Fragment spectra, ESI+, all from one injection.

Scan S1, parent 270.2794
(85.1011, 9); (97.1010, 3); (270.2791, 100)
Composition C17H36NO+; not identified further. This scan alone may not settle the call. Confidence 0.96. It comes off at 8.0 min.
Assigned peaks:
  270.2791 precursor
  97.1010 C7H13+
  85.1011 C6H13+

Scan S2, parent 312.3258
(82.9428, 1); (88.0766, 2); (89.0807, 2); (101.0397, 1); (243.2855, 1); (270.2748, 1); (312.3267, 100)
Composition C20H42NO+; not identified further. This scan alone may not settle the call. It comes off at 8.0 min.

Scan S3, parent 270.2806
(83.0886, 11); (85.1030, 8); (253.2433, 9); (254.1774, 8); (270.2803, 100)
Tentative composition C17H36NO+. This scan alone may not settle the call. It comes off at 8.1 min.

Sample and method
Sample origin: Homo sapiens
Mass spectrometer: maXis
Study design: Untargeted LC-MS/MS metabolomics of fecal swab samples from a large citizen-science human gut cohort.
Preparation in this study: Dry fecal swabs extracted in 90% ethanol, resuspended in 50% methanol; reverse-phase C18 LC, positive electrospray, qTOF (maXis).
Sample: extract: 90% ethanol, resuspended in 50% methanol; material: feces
Data set: AmericanGut3K dataset
